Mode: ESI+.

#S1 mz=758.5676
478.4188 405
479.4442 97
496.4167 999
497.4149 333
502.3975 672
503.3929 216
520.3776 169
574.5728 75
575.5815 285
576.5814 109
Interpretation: Likely the lipid PC 34:2 (C42H80NO8P, [M+H]+). This scan alone may not settle the call. (p = 0.80). Elutes at 13.5 min.
Fragment ions: 575.5815 C39H75O2+ | 520.3776 C27H55NO6P+ | 502.3975 C28H57NO4P+ | 497.4149 C30H58O3P+ | 496.4167 C26H59NO5P+ | 479.4442 C31H59O3+

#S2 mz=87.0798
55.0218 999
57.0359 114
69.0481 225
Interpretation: Ion formula probably C5H11O+. This scan alone may not settle the call. Some main peaks are unassigned, so the spectrum may be mixed. Elutes at 13.5 min.

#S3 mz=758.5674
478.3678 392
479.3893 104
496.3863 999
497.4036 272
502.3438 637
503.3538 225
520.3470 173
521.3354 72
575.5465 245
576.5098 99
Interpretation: Ion formula probably C42H81NO8P+. This scan alone may not settle the call. (p = 0.76). Elutes at 13.5 min.
Fragment ions: 478.3678 C25H53NO5P+

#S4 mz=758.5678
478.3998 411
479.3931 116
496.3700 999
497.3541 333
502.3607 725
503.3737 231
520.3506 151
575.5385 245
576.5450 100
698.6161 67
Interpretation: A weak lead: PC 34:2, C42H80NO8P, [M+H]+. This scan alone may not settle the call. (p = 0.55). Elutes at 13.5 min.
Fragment ions: 575.5385 C38H71O3+ | 502.3607 C27H53NO5P+ | 478.3998 C26H57NO4P+

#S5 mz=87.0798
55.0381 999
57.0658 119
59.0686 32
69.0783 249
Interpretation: Ion formula probably C5H11O+. This scan alone may not settle the call. Some main peaks are unassigned, so the spectrum may be mixed. Elutes at 13.6 min.

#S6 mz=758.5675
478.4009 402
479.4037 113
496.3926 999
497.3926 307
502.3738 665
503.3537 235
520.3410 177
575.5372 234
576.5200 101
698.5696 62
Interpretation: A weak lead: PC 34:2, C42H80NO8P, [M+H]+. (p = 0.61). Elutes at 13.6 min.
Fragment ions: 520.3410 C26H51NO7P+ | 497.3926 C26H58O6P+ | 496.3926 C29H55NO3P+ | 478.4009 C26H57NO4P+

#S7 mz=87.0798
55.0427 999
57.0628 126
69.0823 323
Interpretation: Ion formula probably C5H11O+. This scan alone may not settle the call. Some main peaks are unassigned, so the spectrum may be mixed. Elutes at 13.6 min.

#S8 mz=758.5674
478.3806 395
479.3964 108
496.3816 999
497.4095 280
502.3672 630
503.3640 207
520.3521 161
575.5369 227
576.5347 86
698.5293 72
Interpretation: Ion formula probably C42H81NO8P+. This scan alone may not settle the call. (p = 0.88). Elutes at 13.6 min.
Fragment ions: 576.5347 C37H70NO3+ | 502.3672 C27H53NO5P+ | 497.4095 C30H58O3P+

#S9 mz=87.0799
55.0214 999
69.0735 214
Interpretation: Ion formula probably C5H11O+. This scan alone may not settle the call. Some main peaks are unassigned, so the spectrum may be mixed. Elutes at 13.6 min.

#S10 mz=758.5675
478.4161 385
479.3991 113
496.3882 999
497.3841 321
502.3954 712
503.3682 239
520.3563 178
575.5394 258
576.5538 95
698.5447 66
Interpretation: Likely the lipid PC 34:2 (C42H80NO8P, [M+H]+). This scan alone may not settle the call. (p = 0.84). Elutes at 13.6 min.
Fragment ions: 698.5447 C40H77NO6P+ loss of C2H4O2 | 576.5538 C41H70N+ | 575.5394 C38H71O3+

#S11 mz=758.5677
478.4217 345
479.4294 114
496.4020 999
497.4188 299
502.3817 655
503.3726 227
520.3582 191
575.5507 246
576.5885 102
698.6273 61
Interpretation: Likely the lipid PC 34:2 (C42H80NO8P, [M+H]+). This scan alone may not settle the call. (p = 0.75). Elutes at 13.6 min.
Fragment ions: 575.5507 C35H76O3P+ | 497.4188 C30H57O5+ | 496.4020 C29H54NO5+

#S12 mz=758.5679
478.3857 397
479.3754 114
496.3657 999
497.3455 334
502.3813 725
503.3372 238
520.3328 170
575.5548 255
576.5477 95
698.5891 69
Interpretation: Ion formula probably C42H81NO8P+. This scan alone may not settle the call. Elutes at 13.6 min.

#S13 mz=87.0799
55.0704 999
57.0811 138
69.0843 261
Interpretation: Ion formula probably C5H11O+. This scan alone may not settle the call. Some main peaks are unassigned, so the spectrum may be mixed. Elutes at 13.6 min.

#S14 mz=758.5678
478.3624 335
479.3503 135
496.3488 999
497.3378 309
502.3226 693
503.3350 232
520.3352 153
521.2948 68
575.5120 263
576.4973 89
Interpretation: Ion formula probably C42H81NO8P+. This scan alone may not settle the call. (p = 0.64). Elutes at 13.6 min.
Fragment ions: 576.4973 C36H66NO4+ | 520.3352 C26H51NO7P+ | 497.3378 C28H50O5P+ | 479.3503 C25H52O6P+ | 478.3624 C25H53NO5P+

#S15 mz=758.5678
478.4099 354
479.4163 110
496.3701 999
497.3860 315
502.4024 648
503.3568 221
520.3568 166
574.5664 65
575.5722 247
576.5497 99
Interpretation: Ion formula probably C42H81NO8P+. This scan alone may not settle the call. (p = 0.75). Elutes at 13.7 min.
Fragment ions: 502.4024 C28H57NO4P+

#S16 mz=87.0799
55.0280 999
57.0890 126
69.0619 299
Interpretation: Ion formula C5H11O+; adduct and structure open. This scan alone may not settle the call. Some main peaks are unassigned, so the spectrum may be mixed. Elutes at 13.7 min.

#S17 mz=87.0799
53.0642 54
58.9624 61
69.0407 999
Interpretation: Ion formula C5H11O+; adduct and structure open. This scan alone may not settle the call. Some main peaks are unassigned, so the spectrum may be mixed. Elutes at 13.7 min.

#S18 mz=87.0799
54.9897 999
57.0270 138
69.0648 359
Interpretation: Ion formula C5H11O+; adduct and structure open. This scan alone may not settle the call. Some main peaks are unassigned, so the spectrum may be mixed. Elutes at 13.7 min.

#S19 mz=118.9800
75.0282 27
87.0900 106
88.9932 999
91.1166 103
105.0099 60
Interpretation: Likely inorganic or metal-containing ion. This scan alone may not settle the call. (p = 0.78). Elutes at 13.8 min.

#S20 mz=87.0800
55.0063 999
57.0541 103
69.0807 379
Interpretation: Ion formula probably C5H11O+. This scan alone may not settle the call. Some main peaks are unassigned, so the spectrum may be mixed. Elutes at 13.8 min.

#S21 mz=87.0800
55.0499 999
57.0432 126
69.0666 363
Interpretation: Ion formula C5H11O+; adduct and structure open. This scan alone may not settle the call. Some main peaks are unassigned, so the spectrum may be mixed. Elutes at 13.8 min.

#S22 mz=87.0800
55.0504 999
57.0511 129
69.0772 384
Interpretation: Ion formula probably C5H11O+. This scan alone may not settle the call. Some main peaks are unassigned, so the spectrum may be mixed. Elutes at 13.8 min.

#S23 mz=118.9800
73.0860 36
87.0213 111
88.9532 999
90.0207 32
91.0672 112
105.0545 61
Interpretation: Likely inorganic or metal-containing ion. This scan alone may not settle the call. (p = 0.78). Elutes at 13.8 min.

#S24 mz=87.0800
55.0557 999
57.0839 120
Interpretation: C5H11O+; most likely C5H10O as [M+H]+. No structure assigned. This scan alone may not settle the call. (p = 0.92). Elutes at 13.8 min.
Chance of each structure for C5H10O [M+H]+: 0.06 Pentanal, CCCCC=O | 0.05 2-Pentanone, CCCC(C)=O | 0.04 Isovaleraldehyde, CC(C)CC=O | 0.85 not listed
Fragment ions: 55.0557 C4H7+ loss of CH4O

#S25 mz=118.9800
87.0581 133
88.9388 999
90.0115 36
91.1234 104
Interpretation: Likely inorganic or metal-containing ion. This scan alone may not settle the call. (p = 0.78). Elutes at 13.8 min.

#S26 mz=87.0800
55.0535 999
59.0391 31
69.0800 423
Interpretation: Ion formula probably C5H11O+. (p = 0.54). Elutes at 13.8 min.
Fragment ions: 55.0535 C4H7+ loss of CH4O

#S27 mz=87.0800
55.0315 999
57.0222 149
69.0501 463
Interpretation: Ion formula C5H11O+; adduct and structure open. This scan alone may not settle the call. Some main peaks are unassigned, so the spectrum may be mixed. Elutes at 13.8 min.

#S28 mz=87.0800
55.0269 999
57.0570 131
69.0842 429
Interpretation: Ion formula C5H11O+; adduct and structure open. This scan alone may not settle the call. Some main peaks are unassigned, so the spectrum may be mixed. Elutes at 13.9 min.

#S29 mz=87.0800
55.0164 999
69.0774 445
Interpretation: Ion formula probably C5H11O+. This scan alone may not settle the call. Some main peaks are unassigned, so the spectrum may be mixed. Elutes at 13.9 min.

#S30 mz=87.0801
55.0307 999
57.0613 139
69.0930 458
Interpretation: Ion formula probably C5H11O+. This scan alone may not settle the call. Some main peaks are unassigned, so the spectrum may be mixed. Elutes at 13.9 min.

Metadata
Source: Homo sapiens
Acquired on: LTQ Orbitrap Velos (Thermo Scientific)
Material: maternal plasma
Data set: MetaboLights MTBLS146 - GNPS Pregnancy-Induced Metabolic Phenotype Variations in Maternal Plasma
